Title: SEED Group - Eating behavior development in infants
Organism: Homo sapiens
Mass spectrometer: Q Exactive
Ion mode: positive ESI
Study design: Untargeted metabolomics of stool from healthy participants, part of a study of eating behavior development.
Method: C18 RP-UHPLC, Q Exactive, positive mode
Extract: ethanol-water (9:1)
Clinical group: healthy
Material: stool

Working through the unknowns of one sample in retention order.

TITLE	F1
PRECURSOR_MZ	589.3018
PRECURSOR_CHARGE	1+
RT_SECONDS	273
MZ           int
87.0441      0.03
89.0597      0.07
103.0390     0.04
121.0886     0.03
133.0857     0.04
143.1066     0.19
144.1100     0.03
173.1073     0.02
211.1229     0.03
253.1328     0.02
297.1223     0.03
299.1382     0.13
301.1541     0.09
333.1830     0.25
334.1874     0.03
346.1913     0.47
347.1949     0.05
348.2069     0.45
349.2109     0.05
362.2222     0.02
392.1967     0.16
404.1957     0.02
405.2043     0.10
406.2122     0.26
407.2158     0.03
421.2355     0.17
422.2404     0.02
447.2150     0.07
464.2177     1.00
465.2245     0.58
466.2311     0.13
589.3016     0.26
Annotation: C33H41N4O6+; most likely C33H40N4O6 as [M+H]+. No structure assigned. Likely class: Tetrapyrroles and derivatives.
Candidates for C33H40N4O6 [M+H]+, with the chance of each: CC=C1C(=CC2=NC(=Cc3[nH]c(CC4NC(=O)C(CC)=C4C)c(C)c3CCC(=O)O)C(CCC(=O)O)=C2C)NC(=O)C1C (in silico), p=10% | something else, p=90%
Peaks: 589.3016 C33H41N4O6+ (precursor) | 465.2245 C26H31N3O5+• | 464.2177 C26H30N3O5+ | 406.2122 C24H28N3O3+ | 392.1967 C23H26N3O3+ | 348.2069 C22H26N3O+ | 346.1913 C22H24N3O+ | 333.1830 C21H23N3O+• | 301.1541 C17H21N2O3+ | 299.1382 C17H19N2O3+ | 143.1066 C8H15O2+

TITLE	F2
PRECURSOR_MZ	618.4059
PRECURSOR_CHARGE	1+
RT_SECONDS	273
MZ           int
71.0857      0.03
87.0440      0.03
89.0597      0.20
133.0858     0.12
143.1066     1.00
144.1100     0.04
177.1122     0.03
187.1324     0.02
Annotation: [M+NH4]+ of C28H56O13, probably CCCCCC(=O)OCCOCCOCCOCCOCCOCCOCCOCCOCCOCCOCCO.
Candidates for C28H56O13 [M+NH4]+, with the chance of each: CCCCCC(=O)OCCOCCOCCOCCOCCOCCOCCOCCOCCOCCOCCO, p=72% | CCC(C)(C)C(=O)OCCOCCOCCOCCOCCOCCOCCOCCOCCOCCOCCO, p=3% | something else, p=25%
Peaks: 143.1066 C8H15O2+ (*CCOC(=O)CCCCC) | 89.0597 C4H9O2+ (*CCOCCO)

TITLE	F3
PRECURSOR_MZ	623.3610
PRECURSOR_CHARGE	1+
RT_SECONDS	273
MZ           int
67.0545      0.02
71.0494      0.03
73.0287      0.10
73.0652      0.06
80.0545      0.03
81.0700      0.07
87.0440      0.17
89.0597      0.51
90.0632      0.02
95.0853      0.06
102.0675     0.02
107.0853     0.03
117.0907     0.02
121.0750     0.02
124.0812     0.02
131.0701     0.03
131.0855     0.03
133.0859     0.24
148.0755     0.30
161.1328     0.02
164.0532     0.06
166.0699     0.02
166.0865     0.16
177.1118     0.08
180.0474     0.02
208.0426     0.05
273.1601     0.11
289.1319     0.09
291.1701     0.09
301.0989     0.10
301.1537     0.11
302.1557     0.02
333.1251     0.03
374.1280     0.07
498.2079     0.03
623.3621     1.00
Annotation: Tentatively CCCCCC(=O)OCCOCCOCCOCCOCCOCCOCCOCCOCCOCCOCCO (C28H56O13, [M+Na]+). Another ion of the same compound would help confirm this.
Peaks: 623.3621 C28H56NaO13+ (precursor) | 177.1118 C8H17O4+ | 161.1328 C12H17+ | 131.0855 C10H11+ | 131.0701 C6H11O3+ | 117.0907 C6H13O2+ | 107.0853 C8H11+ | 95.0853 C7H11+ | 89.0597 C4H9O2+ | 87.0440 C4H7O2+ | 81.0700 C6H9+ | 73.0652 C4H9O+ | 73.0287 C3H5O2+ | 71.0494 C4H7O+ | 67.0545 C5H7+

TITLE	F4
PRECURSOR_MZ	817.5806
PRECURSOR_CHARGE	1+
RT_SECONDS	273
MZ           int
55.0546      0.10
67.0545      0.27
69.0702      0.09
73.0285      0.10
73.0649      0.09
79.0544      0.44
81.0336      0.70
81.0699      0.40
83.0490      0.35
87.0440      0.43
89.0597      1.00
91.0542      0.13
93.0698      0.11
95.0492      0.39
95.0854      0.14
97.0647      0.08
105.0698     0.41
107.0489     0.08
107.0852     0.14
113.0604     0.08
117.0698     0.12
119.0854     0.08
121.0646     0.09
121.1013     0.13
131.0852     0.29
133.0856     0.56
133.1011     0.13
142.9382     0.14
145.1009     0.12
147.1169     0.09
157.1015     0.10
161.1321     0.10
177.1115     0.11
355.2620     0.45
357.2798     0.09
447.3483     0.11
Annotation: Tentative composition C48H81O10+.
Peaks: 447.3483 C28H47O4+ | 357.2798 C24H37O2+ | 355.2620 C24H35O2+ | 161.1321 C12H17+ | 157.1015 C12H13+ | 147.1169 C11H15+ | 145.1009 C11H13+ | 131.0852 C10H11+ | 121.1013 C9H13+ | 121.0646 C8H9O+ | 119.0854 C9H11+ | 117.0698 C9H9+ | 113.0604 C6H9O2+ | 107.0852 C8H11+ | 107.0489 C7H7O+ | 105.0698 C8H9+ | 97.0647 C6H9O+ | 95.0854 C7H11+ | 95.0492 C6H7O+ | 93.0698 C7H9+ | 91.0542 C7H7+ | 87.0440 C4H7O2+ | 83.0490 C5H7O+ | 81.0699 C6H9+ | 81.0336 C5H5O+ | 79.0544 C6H7+ | 73.0649 C4H9O+ | 73.0285 C3H5O2+ | 69.0702 C5H9+ | 67.0545 C5H7+ | 55.0546 C4H7+

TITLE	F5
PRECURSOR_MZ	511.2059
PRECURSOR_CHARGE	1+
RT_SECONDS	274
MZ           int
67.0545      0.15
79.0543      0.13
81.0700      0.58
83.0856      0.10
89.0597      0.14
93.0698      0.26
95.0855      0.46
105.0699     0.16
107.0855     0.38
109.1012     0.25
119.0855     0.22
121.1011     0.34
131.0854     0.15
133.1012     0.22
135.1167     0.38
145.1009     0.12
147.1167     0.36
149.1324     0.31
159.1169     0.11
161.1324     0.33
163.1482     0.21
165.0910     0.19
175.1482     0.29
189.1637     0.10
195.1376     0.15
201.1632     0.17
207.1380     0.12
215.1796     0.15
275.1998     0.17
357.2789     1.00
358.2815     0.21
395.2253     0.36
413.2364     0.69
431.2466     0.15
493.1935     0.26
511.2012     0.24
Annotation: Low-mass fragments fit 163.1482 C12H19+, 161.1324 C12H17+, 159.1169 C12H15+, 149.1324 C11H17+, 147.1167 C11H15+, 145.1009 C11H13+, 135.1167 C10H15+, 131.0854 C10H11+, 121.1011 C9H13+, 119.0855 C9H11+, 109.1012 C8H13+, 107.0855 C8H11+, 105.0699 C8H9+, 95.0855 C7H11+, 93.0698 C7H9+, 89.0597 C4H9O2+, 83.0856 C6H11+, 81.0700 C6H9+, 79.0543 C6H7+, 67.0545 C5H7+. Formula: undetermined. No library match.

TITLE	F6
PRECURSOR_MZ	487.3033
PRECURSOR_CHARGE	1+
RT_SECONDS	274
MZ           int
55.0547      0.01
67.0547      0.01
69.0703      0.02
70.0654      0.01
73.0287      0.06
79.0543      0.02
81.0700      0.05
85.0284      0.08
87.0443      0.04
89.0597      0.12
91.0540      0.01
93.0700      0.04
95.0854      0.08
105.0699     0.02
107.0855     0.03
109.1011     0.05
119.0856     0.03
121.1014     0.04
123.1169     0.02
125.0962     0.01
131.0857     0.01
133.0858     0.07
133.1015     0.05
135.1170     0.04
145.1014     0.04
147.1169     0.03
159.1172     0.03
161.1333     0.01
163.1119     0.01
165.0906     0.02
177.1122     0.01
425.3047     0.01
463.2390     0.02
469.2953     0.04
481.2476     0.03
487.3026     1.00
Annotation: Low-mass fragments fit 163.1119 C11H15O+, 159.1172 C12H15+, 147.1169 C11H15+, 145.1014 C11H13+, 135.1170 C10H15+, 131.0857 C10H11+, 125.0962 C8H13O+, 123.1169 C9H15+, 121.1014 C9H13+, 119.0856 C9H11+, 109.1011 C8H13+, 107.0855 C8H11+, 105.0699 C8H9+, 95.0854 C7H11+, 93.0700 C7H9+, 91.0540 C7H7+, 89.0597 C4H9O2+, 87.0443 C4H7O2+, 85.0284 C4H5O2+, 81.0700 C6H9+, 79.0543 C6H7+, 73.0287 C3H5O2+, 70.0654 C4H8N+, 69.0703 C5H9+, 67.0547 C5H7+, 55.0547 C4H7+. Often a marker: 89.0597 (polyethylene glycol unit); isomers are possible. Formula: undetermined. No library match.

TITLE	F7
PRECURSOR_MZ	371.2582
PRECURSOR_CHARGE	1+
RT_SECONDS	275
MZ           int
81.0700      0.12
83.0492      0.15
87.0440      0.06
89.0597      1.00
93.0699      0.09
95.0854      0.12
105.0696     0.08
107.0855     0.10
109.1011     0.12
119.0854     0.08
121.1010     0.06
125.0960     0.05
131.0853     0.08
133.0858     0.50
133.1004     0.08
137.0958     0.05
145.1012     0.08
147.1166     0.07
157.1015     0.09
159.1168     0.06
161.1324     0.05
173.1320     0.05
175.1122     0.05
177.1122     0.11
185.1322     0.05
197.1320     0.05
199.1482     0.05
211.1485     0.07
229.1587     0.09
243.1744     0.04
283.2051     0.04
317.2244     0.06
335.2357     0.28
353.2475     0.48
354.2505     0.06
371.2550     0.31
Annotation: C24H35O3+; most likely C24H38O5 as [M+H-2H2O]+. No structure assigned. Likely class: Steroids and steroid derivatives.
Peaks: 371.2550 C24H35O3+ (precursor) | 353.2475 C24H33O2+ (loss of H2O) | 335.2357 C24H31O+ (loss of 2 H2O) | 283.2051 C20H27O+ (loss of C4H8O2) | 243.1744 C17H23O+ | 229.1587 C16H21O+ | 211.1485 C16H19+ | 199.1482 C15H19+ | 197.1320 C15H17+ | 185.1322 C14H17+ | 175.1122 C12H15O+ | 173.1320 C13H17+ | 161.1324 C12H17+ | 159.1168 C12H15+ | 157.1015 C12H13+ | 147.1166 C11H15+ | 145.1012 C11H13+ | 137.0958 C9H13O+ | 131.0853 C10H11+ | 125.0960 C8H13O+ | 121.1010 C9H13+ | 119.0854 C9H11+ | 109.1011 C8H13+ | 107.0855 C8H11+ | 105.0696 C8H9+ | 95.0854 C7H11+ | 93.0699 C7H9+ | 87.0440 C4H7O2+ | 83.0492 C5H7O+ | 81.0700 C6H9+

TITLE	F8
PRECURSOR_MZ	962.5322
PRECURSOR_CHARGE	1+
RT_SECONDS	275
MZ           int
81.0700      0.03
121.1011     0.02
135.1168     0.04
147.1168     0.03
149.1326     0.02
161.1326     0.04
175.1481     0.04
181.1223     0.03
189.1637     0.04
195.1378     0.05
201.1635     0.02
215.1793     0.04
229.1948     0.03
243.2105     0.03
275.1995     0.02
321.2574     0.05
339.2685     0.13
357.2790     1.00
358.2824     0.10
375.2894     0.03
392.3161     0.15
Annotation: Likely CC(CCC(=O)O)C1CCC2C3CCC4CC(OS(=O)(=O)O)CCC4(C)C3CC(O)C12C or a close isomer (C24H40O7S, [2M+NH4]+). Likely class: Steroids and steroid derivatives. Another ion of the same compound would help confirm this.
Peaks: 392.3161 C24H42NO3+ | 357.2790 C24H37O2+ | 339.2685 C24H35O+ | 321.2574 C24H33+ | 195.1378 C12H19O2+

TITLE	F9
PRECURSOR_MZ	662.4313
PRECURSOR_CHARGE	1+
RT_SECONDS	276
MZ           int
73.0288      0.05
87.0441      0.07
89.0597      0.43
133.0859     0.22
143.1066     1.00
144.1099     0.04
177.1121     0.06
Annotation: [M+NH4]+ of C30H60O14, probably CCCCCC(=O)OCCOCCOCCOCCOCCOCCOCCOCCOCCOCCOCCOCCO. Likely class: Fatty Acyls.
Candidates for C30H60O14 [M+NH4]+, with the chance of each: CCCCCC(=O)OCCOCCOCCOCCOCCOCCOCCOCCOCCOCCOCCOCCO, p=74% | something else, p=26%
Peaks: 177.1121 C8H17O4+ (*CCOCCOCCOCCO) | 143.1066 C8H15O2+ (*CCOC(=O)CCCCC) | 89.0597 C4H9O2+ (*CCOCCO) | 87.0441 C4H7O2+ | 73.0288 C3H5O2+

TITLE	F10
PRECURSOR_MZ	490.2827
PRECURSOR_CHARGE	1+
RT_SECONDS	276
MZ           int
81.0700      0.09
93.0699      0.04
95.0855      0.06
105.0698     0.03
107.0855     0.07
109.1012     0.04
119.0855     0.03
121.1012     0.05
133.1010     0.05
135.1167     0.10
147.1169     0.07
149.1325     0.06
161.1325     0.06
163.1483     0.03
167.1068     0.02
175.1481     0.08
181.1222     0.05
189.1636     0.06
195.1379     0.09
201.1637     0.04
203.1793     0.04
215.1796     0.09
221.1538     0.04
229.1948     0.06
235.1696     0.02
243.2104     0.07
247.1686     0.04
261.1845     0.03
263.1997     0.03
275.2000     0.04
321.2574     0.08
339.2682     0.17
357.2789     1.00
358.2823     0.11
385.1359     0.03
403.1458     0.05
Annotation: The ion is C24H44NO7S+.

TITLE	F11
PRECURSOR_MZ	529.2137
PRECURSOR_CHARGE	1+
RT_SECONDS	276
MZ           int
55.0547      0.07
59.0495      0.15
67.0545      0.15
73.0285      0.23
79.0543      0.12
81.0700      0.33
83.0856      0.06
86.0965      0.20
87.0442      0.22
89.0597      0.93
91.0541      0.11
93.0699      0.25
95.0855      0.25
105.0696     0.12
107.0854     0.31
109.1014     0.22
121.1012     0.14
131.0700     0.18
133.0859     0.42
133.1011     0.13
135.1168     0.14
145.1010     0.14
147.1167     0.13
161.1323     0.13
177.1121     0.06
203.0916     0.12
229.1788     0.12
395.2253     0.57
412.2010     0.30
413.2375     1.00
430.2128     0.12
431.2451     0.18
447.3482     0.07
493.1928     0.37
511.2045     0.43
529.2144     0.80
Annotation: Losses from the precursor: H2O to 511.2045, 2 H2O to 493.1928. Low-mass fragments fit 161.1323 C12H17+, 147.1167 C11H15+, 145.1010 C11H13+, 135.1168 C10H15+, 131.0700 C6H11O3+, 121.1012 C9H13+, 109.1014 C8H13+, 107.0854 C8H11+, 105.0696 C8H9+, 95.0855 C7H11+, 93.0699 C7H9+, 91.0541 C7H7+, 89.0597 C4H9O2+, 87.0442 C4H7O2+, 86.0965 C5H12N+, 83.0856 C6H11+, 81.0700 C6H9+, 79.0543 C6H7+, 73.0285 C3H5O2+, 67.0545 C5H7+, 59.0495 C3H7O+, 55.0547 C4H7+. Often a marker: 89.0597 (polyethylene glycol unit), 86.0965 (leucine or isoleucine immonium); isomers are possible. Formula: undetermined. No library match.

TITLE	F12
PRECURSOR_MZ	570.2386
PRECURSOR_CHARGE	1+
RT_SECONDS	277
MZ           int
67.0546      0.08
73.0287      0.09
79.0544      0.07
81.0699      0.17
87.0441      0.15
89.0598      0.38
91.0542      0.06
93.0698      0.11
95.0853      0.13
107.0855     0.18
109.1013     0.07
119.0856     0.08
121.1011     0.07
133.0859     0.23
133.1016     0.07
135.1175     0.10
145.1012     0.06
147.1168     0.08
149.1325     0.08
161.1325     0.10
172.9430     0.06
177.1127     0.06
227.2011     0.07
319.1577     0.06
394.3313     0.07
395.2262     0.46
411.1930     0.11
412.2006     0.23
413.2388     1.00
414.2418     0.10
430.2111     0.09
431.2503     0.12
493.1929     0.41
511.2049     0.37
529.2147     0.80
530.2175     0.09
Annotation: Low-mass fragments fit 161.1325 C12H17+, 149.1325 C11H17+, 147.1168 C11H15+, 145.1012 C11H13+, 121.1011 C9H13+, 119.0856 C9H11+, 109.1013 C8H13+, 107.0855 C8H11+, 95.0853 C7H11+, 93.0698 C7H9+, 91.0542 C7H7+, 89.0598 C4H9O2+, 87.0441 C4H7O2+, 81.0699 C6H9+, 79.0544 C6H7+, 73.0287 C3H5O2+, 67.0546 C5H7+. Often a marker: 89.0598 (polyethylene glycol unit); isomers are possible. Formula: undetermined. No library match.

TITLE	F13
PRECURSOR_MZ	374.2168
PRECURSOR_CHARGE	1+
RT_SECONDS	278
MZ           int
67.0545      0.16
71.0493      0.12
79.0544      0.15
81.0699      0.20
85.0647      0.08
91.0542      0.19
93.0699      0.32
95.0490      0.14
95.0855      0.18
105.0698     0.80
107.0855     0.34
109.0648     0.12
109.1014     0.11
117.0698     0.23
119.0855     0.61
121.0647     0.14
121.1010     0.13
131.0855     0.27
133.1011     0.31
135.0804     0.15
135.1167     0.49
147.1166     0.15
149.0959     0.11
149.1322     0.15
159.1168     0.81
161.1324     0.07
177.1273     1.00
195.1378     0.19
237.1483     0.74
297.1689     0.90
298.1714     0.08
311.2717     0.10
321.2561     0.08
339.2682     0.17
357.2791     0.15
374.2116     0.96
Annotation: Ranked ion formulas (unconfirmed): C18H32NO7+, score 0.84. Assuming C18H32NO7+: assigned ions: 297.1689 C16H25O5+, 237.1483 C14H21O3+, 195.1378 C12H19O2+, 177.1273 C12H17O+, 161.1324 C12H17+, 159.1168 C12H15+, 149.1322 C11H17+, 149.0959 C10H13O+, 147.1166 C11H15+, 135.1167 C10H15+, 135.0804 C9H11O+, 131.0855 C10H11+, 121.1010 C9H13+, 121.0647 C8H9O+, 119.0855 C9H11+, 117.0698 C9H9+, 109.1014 C8H13+, 109.0648 C7H9O+, 107.0855 C8H11+, 105.0698 C8H9+, 95.0855 C7H11+, 95.0490 C6H7O+, 93.0699 C7H9+, 91.0542 C7H7+, 85.0647 C5H9O+, 81.0699 C6H9+, 79.0544 C6H7+, 71.0493 C4H7O+, 67.0545 C5H7+. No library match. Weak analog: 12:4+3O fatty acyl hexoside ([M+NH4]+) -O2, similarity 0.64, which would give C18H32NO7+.

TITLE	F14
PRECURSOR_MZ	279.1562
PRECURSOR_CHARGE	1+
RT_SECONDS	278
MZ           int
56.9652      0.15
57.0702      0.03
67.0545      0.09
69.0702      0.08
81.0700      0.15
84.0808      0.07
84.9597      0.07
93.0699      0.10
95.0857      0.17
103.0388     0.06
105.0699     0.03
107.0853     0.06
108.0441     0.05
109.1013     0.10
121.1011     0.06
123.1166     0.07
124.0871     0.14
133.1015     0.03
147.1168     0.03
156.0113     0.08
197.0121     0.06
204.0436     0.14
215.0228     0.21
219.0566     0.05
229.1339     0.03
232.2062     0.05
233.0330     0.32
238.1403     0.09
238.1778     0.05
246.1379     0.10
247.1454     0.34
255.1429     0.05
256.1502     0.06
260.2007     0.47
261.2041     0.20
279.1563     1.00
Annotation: Low-mass fragments fit 124.0871 C6H10N3+, 123.1166 C9H15+, 121.1011 C9H13+, 109.1013 C8H13+, 107.0853 C8H11+, 103.0388 C4H7O3+, 95.0857 C7H11+, 93.0699 C7H9+, 84.0808 C5H10N+, 81.0700 C6H9+, 69.0702 C5H9+, 67.0545 C5H7+, 57.0702 C4H9+. Formula: undetermined. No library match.

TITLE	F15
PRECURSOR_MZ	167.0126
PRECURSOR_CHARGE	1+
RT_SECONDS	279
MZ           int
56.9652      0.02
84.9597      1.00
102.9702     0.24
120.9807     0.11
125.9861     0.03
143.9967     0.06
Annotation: Likely inorganic or metal-containing ion.

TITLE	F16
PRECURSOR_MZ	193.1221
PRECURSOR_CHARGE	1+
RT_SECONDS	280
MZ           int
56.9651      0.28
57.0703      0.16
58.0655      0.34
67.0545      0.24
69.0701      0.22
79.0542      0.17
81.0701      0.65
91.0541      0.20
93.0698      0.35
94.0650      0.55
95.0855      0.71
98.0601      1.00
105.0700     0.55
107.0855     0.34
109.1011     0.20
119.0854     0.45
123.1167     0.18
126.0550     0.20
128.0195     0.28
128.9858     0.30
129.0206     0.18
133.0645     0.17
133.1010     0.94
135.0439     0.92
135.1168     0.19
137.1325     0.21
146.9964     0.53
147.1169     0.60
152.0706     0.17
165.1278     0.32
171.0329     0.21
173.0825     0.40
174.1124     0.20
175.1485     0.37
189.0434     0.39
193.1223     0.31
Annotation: The ion is C12H17O2+.
Peaks: 193.1223 C12H17O2+ (precursor) | 165.1278 C11H17O+ (loss of CO) | 147.1169 C11H15+ (loss of CH2O2) | 137.1325 C10H17+ (loss of C2O2) | 135.1168 C10H15+ (loss of C2H2O2) | 135.0439 C8H7O2+ (loss of C4H10) | 133.0645 C9H9O+ (loss of C3H8O) | 123.1167 C9H15+ (loss of C3H2O2) | 119.0854 C9H11+ (loss of C3H6O2) | 109.1011 C8H13+ (loss of C4H4O2) | 107.0855 C8H11+ (loss of C4H6O2) | 105.0700 C8H9+ (loss of C4H8O2) | 95.0855 C7H11+ (loss of C5H6O2) | 93.0698 C7H9+ | 91.0541 C7H7+ | 81.0701 C6H9+ | 79.0542 C6H7+ | 69.0701 C5H9+ | 67.0545 C5H7+ | 57.0703 C4H9+
